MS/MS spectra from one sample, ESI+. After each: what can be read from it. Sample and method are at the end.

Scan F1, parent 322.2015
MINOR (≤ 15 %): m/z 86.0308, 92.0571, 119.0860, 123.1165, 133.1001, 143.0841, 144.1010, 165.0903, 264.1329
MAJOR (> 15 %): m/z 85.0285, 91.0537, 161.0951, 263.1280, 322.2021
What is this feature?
Likely formula C18H27NO4 ([M+H]+, ion C18H28NO4+). Class: Fatty Acyls. tR 3.8 min.
Assigned peaks: 85.0285: C4H5O2+; 91.0537: C7H7+; 119.0860: C9H11+; 133.1001: C10H13+; 144.1010: C7H14NO2+; 161.0951: C11H13O+; 263.1280: C15H19O4+ (C3H9N lost); 322.2021: precursor

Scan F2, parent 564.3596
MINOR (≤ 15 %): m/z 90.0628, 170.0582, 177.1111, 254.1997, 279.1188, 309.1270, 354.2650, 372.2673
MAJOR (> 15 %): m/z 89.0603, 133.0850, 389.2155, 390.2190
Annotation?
The ion is C24H54NO13+. This scan alone may not settle the call. tR 3.3 min.

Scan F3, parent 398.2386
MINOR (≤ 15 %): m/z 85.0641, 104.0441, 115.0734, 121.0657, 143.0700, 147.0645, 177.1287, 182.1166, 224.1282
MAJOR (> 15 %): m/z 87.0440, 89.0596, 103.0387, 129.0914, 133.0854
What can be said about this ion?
Tentatively C=CCOCCOCCOCCOCCOCCOCCOCC(=O)O (C17H32O9, [M+NH4]+). Class: Carboxylic acids and derivatives. tR 3.5 min.
Candidates for C17H32O9 [M+NH4]+, with the chance of each: C=CCOCCOCCOCCOCCOCCOCCOCC(=O)O 53%; not listed 47%
Assigned peaks: 85.0641: C5H9O+; 87.0440: C4H7O2+; 89.0596: C4H9O2+; 103.0387: C4H7O3+; 129.0914: C7H13O2+; 133.0854: C6H13O3+; 143.0700: C7H11O3+; 147.0645: C6H11O4+; 182.1166: C10H16NO2+

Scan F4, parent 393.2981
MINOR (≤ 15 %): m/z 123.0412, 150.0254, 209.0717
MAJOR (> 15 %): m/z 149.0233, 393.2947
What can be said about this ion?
Tentative composition C22H42NaO4+. tR 9.0 min.

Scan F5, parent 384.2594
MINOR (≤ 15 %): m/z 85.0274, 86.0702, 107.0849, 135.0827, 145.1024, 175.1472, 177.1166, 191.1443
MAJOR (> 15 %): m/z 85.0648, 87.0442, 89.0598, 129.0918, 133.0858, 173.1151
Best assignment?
Tentatively C=CCOCCOCCOCCOCCOCCOCCOCCO (C17H34O8, [M+NH4]+). Class: Organooxygen compounds. tR 3.5 min.
Candidates for C17H34O8 [M+NH4]+, with the chance of each: C=CCOCCOCCOCCOCCOCCOCCOCCO 60%; C=C(C)OCCOCCOCCOCCOCCOCCOCCO 7%; not listed 33%
Assigned peaks: 85.0274: C4H5O2+; 85.0648: C5H9O+; 87.0442: C4H7O2+; 89.0598: C4H9O2+; 107.0849: C8H11+; 133.0858: C6H13O3+; 175.1472: C13H19+

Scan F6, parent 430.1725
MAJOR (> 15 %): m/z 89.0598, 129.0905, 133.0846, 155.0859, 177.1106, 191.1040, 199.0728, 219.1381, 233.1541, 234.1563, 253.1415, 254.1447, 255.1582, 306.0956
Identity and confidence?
Fragments with one fitting formula: 155.0859 C12H11+, 129.0905 C7H13O2+, 89.0598 C4H9O2+. No confident formula. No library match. tR 3.6 min.

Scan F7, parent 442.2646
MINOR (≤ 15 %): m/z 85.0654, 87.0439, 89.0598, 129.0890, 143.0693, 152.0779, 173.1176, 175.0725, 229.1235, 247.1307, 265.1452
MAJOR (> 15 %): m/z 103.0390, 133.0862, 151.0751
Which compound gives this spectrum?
Tentative composition C19H40NO10+. tR 3.7 min.
Candidates for C19H36O10 [M+NH4]+, with the chance of each: C=CCOCCOCCOCCOCCOCCOCCOCCOCC(=O)O 49%; not listed 51%
Assigned peaks: 85.0654: C5H9O+; 87.0439: C4H7O2+; 89.0598: C4H9O2+; 103.0390: C4H7O3+; 133.0862: C6H13O3+; 143.0693: C7H11O3+; 151.0751: C9H11O2+; 173.1176: C9H17O3+

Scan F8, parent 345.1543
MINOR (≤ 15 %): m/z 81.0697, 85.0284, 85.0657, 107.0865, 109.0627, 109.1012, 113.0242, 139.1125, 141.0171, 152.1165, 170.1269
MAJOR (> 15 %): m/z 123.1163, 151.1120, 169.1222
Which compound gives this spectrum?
Precursor loses C6H8O6 to 169.1222. Fragments with one fitting formula: 169.1222 C10H17O2+, 151.1120 C10H15O+, 123.1163 C9H15+, 109.1012 C8H13+, 85.0284 C4H5O2+, 81.0697 C6H9+. No confident formula. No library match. tR 2.9 min.

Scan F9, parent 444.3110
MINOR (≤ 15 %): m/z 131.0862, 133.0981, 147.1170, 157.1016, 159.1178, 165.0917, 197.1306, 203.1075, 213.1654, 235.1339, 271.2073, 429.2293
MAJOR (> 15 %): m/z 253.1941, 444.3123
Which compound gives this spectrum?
Tentative composition C27H42NO4+. This scan alone may not settle the call. tR 4.1 min.
Assigned peaks: 131.0862: C10H11+; 147.1170: C11H15+; 157.1016: C12H13+; 165.0917: C10H13O2+; 253.1941: C19H25+; 444.3123: precursor

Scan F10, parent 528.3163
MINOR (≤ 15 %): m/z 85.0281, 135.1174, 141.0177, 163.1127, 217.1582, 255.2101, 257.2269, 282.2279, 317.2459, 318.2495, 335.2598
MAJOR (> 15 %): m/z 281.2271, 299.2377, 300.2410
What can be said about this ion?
Tentatively 17alpha-hydroxypregnanolone glucuronide, CC(=O)C1(O)CCC2C3CCC4CC(OC5OC(C(=O)O)C(O)C(O)C5O)CCC4(C)C3CCC21C or a related isomer (C27H42O9, [M+NH4]+). Class: Steroids and steroid derivatives. tR 4.9 min.
Candidates for C27H42O9 [M+NH4]+, with the chance of each: 17alpha-hydroxypregnanolone glucuronide, CC(=O)C1(O)CCC2C3CCC4CC(OC5OC(C(=O)O)C(O)C(O)C5O)CCC4(C)C3CCC21C 41%; CC12CCC(OC3OC(C(=O)O)C(O)C(O)C3O)CC1CCC1C2CCC2(C)C(C(=O)CO)CCC12 3%; CC12CCC(O)CC1CCC1C2CCC2(C)C(C(=O)COC3OC(C(=O)O)C(O)C(O)C3O)CCC12 3%; not listed 53%
Assigned peaks: 85.0281: C4H5O2+; 135.1174: C10H15+; 141.0177: C6H5O4+; 217.1582: C15H21O+; 255.2101: C19H27+; 257.2269: C19H29+; 299.2377: C21H31O+; 317.2459: C21H33O2+

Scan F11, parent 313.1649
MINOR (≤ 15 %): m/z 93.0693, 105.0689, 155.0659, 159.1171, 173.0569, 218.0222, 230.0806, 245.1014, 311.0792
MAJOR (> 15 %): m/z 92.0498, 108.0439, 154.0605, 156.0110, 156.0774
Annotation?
Precursor loses C5H8 to 245.1014. Fragments with one fitting formula: 159.1171 C12H15+, 154.0605 C6H8N3O2+, 108.0439 C6H6NO+, 93.0693 C7H9+, 92.0498 C6H6N+. No confident formula. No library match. tR 3.7 min.

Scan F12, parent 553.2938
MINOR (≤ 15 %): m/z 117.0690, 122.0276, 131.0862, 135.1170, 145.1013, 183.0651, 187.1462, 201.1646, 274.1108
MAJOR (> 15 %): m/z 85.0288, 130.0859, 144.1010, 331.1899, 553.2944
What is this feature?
Fragments with one fitting formula: 145.1013 C11H13+, 135.1170 C10H15+, 130.0859 C6H12NO2+, 85.0288 C4H5O2+. No confident formula. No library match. tR 4.9 min.

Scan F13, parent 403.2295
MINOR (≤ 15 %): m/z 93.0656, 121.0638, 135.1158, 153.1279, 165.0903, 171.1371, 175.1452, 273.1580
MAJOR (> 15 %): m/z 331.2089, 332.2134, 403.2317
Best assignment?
Likely formula C18H36O8 ([M+Na]+, ion C18H36NaO8+). This scan alone may not settle the call. tR 4.2 min.
Candidates for C18H36O8 [M+Na]+, with the chance of each: CC(O)COC(C)COC(C)COC(C)COC(C)COCCC(=O)O 23%; CCC(C)COCCOCCOCCOCCOCCOCCC(=O)O 9%; not listed 68%
Assigned peaks: 121.0638: C8H9O+; 135.1158: C10H15+; 153.1279: C10H17O+; 331.2089: C15H32NaO6+ (C3H4O2 lost); 403.2317: precursor

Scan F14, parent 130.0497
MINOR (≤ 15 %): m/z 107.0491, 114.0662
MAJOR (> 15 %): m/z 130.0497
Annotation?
Tentative composition C5H8NO3+. Possibly formed in the source. tR 1.8 min.

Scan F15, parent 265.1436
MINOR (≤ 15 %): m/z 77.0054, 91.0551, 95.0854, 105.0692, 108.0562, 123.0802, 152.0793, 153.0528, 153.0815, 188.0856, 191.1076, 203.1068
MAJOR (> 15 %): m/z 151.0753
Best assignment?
Tentatively Gamma-CEHC, Cc1c(O)cc2c(c1C)OC(C)(CCC(=O)O)CC2 (C15H20O4, [M+H]+). Class: Benzopyrans. tR 3.7 min.
Candidates for C15H20O4 [M+H]+, with the chance of each: Gamma-CEHC, Cc1c(O)cc2c(c1C)OC(C)(CCC(=O)O)CC2 59%; Cc1cc2c(c(C)c1O)CC(CC(=O)O)C(C)(C)O2 5%; Cc1cc2c(c(C)c1O)CCC(C)(CCC(=O)O)O2 4%; Cc1cc(O)c(C)c2c1OC(C)(CCC(=O)O)CC2 3%; not listed 29%
Assigned peaks: 95.0854: C7H11+; 123.0802: C8H11O+; 151.0753: C9H11O2+

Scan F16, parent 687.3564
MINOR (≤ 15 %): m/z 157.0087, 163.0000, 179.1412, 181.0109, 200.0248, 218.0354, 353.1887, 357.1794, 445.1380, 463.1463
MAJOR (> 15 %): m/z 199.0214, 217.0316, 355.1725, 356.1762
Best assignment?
Tentative composition C32H56NaO14+. Class: Organooxygen compounds. tR 4.4 min.
Assigned peaks: 163.0000: C6H4NaO4+; 199.0214: C6H8NaO6+; 217.0316: C6H10NaO7+; 355.1725: C16H28NaO7+

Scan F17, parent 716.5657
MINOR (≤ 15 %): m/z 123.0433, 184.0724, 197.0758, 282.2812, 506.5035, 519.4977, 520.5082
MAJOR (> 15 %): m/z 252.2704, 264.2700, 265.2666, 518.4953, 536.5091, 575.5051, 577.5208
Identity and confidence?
The ion is C40H78NO9+. This scan alone may not settle the call. tR 9.5 min.

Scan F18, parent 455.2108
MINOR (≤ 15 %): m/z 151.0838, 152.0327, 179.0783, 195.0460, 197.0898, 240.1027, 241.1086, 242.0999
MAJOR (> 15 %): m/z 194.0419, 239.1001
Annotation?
Tentative composition C18H32N4NaO8+. Class: Carboxylic acids and derivatives. tR 0.5 min.
Assigned peaks: 194.0419: C7H9NNaO4+; 239.1001: C9H16N2NaO4+

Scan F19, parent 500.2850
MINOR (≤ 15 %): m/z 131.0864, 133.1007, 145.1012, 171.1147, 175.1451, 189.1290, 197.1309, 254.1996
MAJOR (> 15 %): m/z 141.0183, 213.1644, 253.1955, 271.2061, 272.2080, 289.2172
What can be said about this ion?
Tentatively 11-beta-hydroxyandrosterone-3-glucuronide, CC12CC(O)C3C(CCC4CC(OC5OC(C(=O)O)C(O)C(O)C5O)CCC43C)C1CCC2=O or a related isomer (C25H38O9, [M+NH4]+). Class: Steroids and steroid derivatives. tR 4.1 min.
Candidates for C25H38O9 [M+NH4]+, with the chance of each: 11-beta-hydroxyandrosterone-3-glucuronide, CC12CC(O)C3C(CCC4CC(OC5OC(C(=O)O)C(O)C(O)C5O)CCC43C)C1CCC2=O 41%; CC12CCC3C(CCC4CC(OC5OC(C(=O)O)C(O)C(O)C5O)CC(O)C43C)C1CCC2=O 7%; not listed 52%
Assigned peaks: 133.1007: C10H13+; 141.0183: C6H5O4+; 145.1012: C11H13+; 213.1644: C16H21+; 253.1955: C19H25+; 271.2061: C19H27O+

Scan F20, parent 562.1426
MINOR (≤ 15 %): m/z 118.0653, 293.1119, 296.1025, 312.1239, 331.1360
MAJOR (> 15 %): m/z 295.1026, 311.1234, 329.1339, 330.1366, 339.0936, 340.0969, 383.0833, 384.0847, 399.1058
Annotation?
Fragments with one fitting formula: 118.0653 C8H8N+. Formula candidates: C26H25N3NaO10+ 0.09. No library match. tR 1.5 min.

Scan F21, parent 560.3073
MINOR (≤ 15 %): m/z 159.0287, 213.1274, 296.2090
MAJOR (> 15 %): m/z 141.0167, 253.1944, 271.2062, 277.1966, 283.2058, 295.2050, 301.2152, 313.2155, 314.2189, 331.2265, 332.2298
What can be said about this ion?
Likely formula C27H42O11 ([M+NH4]+, ion C27H46NO11+). Class: Steroids and steroid derivatives. tR 4.0 min.
Candidates for C27H42O11 [M+NH4]+, with the chance of each: CC12CCC(OC3OC(C(=O)O)C(O)C(O)C3O)CC1CCC1C2C(O)CC2(C)C1CCC2(O)C(=O)CO 12%; Cortolone-3-glucuronide, CC12CC(OC3OC(C(=O)O)C(O)C(O)C3O)CCC1CCC1C2C(=O)CC2(C)C1CCC2(O)C(O)CO 9%; not listed 79%
Assigned peaks: 159.0287: C6H7O5+; 213.1274: C15H17O+; 253.1944: C19H25+; 271.2062: C19H27O+; 283.2058: C20H27O+; 295.2050: C21H27O+; 301.2152: C20H29O2+; 331.2265: C21H31O3+

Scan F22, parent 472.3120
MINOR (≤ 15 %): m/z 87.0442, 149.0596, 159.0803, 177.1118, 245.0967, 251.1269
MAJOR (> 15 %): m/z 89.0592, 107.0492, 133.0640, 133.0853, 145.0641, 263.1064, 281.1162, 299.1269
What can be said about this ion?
Tentative composition C21H46NO10+. This spectrum alone may not be enough to confirm it. tR 3.7 min.
Candidates for C21H42O10 [M+NH4]+, with the chance of each: CCCCOCCOCCOCCOCCOCCOCCOCCOCC(=O)OC 30%; CC(C)(C)OC(=O)CCOCCOCCOCCOCCOCCOCCOCCO 3%; not listed 67%
Assigned peaks: 87.0442: C4H7O2+; 89.0592: C4H9O2+; 107.0492: C7H7O+; 133.0640: C9H9O+; 133.0853: C6H13O3+; 145.0641: C10H9O+; 149.0596: C9H9O2+; 159.0803: C11H11O+; 177.1118: C8H17O4+; 251.1269: C14H19O4+

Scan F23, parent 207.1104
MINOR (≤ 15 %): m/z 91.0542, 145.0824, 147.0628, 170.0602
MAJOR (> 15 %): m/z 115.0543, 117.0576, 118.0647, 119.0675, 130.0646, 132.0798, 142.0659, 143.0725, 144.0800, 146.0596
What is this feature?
The ion is C9H16N2NaO2+. This ion alone may not settle the call. Some main peaks are unassigned, so the spectrum may be mixed. tR 0.8 min.

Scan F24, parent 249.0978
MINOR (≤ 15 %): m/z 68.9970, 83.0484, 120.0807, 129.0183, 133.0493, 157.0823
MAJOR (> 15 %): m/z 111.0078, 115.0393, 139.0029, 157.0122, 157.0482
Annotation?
Likely formula C10H16O7 ([M+H]+, ion C10H17O7+). Some main peaks are unassigned, so the spectrum may be mixed. tR 2.9 min.

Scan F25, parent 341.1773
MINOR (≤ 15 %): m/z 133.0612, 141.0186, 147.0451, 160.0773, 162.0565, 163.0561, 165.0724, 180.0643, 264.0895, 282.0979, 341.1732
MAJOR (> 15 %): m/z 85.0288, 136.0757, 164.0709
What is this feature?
Fragments with one fitting formula: 141.0186 C6H5O4+, 136.0757 C8H10NO+, 85.0288 C4H5O2+. No confident formula. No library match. tR 2.6 min.

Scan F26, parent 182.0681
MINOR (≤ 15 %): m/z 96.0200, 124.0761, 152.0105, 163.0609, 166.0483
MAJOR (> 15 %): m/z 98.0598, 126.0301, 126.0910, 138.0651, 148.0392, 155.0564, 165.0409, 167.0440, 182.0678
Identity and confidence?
Tentative composition C6H8N5O2+. This spectrum alone may not be enough to confirm it. tR 0.4 min.

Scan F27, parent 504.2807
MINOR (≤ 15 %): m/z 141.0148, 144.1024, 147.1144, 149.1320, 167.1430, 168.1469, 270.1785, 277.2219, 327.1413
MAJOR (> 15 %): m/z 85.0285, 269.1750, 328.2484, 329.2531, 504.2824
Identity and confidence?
Precursor loses C6H8O6 to 328.2484. Fragments with one fitting formula: 167.1430 C11H19O+, 85.0285 C4H5O2+. No confident formula. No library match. tR 4.4 min.

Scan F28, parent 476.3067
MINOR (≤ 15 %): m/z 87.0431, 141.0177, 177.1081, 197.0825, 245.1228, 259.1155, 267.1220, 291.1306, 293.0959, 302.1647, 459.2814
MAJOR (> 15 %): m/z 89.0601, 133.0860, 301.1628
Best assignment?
The ion is C20H46NO11+. Some main peaks are unassigned, so the spectrum may be mixed. tR 3.0 min.

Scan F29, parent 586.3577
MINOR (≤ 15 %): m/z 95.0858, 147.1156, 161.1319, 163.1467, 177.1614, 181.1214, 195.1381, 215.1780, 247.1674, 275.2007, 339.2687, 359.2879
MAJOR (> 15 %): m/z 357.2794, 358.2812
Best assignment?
Likely CC(CCC(=O)O)C1CCC2C3C(O)CC4CC(OC5OC(C(=O)O)C(O)C(O)C5O)CCC4(C)C3CCC12C or a close isomer (C30H48O10, [M+NH4]+). Class: Steroids and steroid derivatives. This scan alone may not settle the call. tR 5.2 min.
Candidates for C30H48O10 [M+NH4]+, with the chance of each: CC(CCC(=O)O)C1CCC2C3C(O)CC4CC(OC5OC(C(=O)O)C(O)C(O)C5O)CCC4(C)C3CCC12C 11%; chenodeoxycholoyl-24-O-(beta-glucuronate), CC(CCC(=O)OC1OC(C(=O)O)C(O)C(O)C1O)C1CCC2C3C(O)CC4CC(O)CCC4(C)C3CCC12C 10%; deoxycholic acid 3-glucuronide, CC(CCC(=O)O)C1CCC2C3CCC4CC(OC5OC(C(=O)O)C(O)C(O)C5O)CCC4(C)C3CC(O)C12C 5%; hyodeoxycholate 6-O-(beta-glucuronate), CC(CCC(=O)O)C1CCC2C3CC(OC4OC(C(=O)O)C(O)C(O)C4O)C4CC(O)CCC4(C)C3CCC12C 4%; not listed 70%
Assigned peaks: 95.0858: C7H11+; 161.1319: C12H17+; 195.1381: C12H19O2+; 275.2007: C18H27O2+; 357.2794: C24H37O2+

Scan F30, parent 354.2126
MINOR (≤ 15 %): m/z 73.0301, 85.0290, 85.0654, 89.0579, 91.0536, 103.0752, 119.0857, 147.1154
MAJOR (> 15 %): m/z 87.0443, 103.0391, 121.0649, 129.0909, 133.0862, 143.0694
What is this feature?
Tentatively C=CCOCCOCCOCCOCCOCCOCC(=O)O (C15H28O8, [M+NH4]+). tR 3.4 min.
Candidates for C15H28O8 [M+NH4]+, with the chance of each: C=CCOCCOCCOCCOCCOCCOCC(=O)O 62%; not listed 38%
Assigned peaks: 85.0290: C4H5O2+; 85.0654: C5H9O+; 87.0443: C4H7O2+; 91.0536: C7H7+; 103.0391: C4H7O3+; 103.0752: C5H11O2+; 119.0857: C9H11+; 121.0649: C8H9O+; 129.0909: C7H13O2+; 133.0862: C6H13O3+; 143.0694: C7H11O3+

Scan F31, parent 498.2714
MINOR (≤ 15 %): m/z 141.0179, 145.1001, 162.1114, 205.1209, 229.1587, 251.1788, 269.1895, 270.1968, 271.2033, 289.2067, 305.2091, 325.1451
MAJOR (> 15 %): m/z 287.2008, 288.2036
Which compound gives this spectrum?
Likely formula C25H36O9 ([M+NH4]+, ion C25H40NO9+). Class: Steroids and steroid derivatives. This scan alone may not settle the call. tR 4.2 min.
Assigned peaks: 141.0179: C6H5O4+; 162.1114: C7H16NO3+; 229.1587: C16H21O+; 269.1895: C19H25O+; 287.2008: C19H27O2+

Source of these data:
Organism or sample type: Homo sapiens
Instrument: maXis
Material: urine
Treatment: flash freeze
Title: Urine Storage Study 5.16.22
Keywords: Human, Urine, Metabolomics, Storage Study
MassIVE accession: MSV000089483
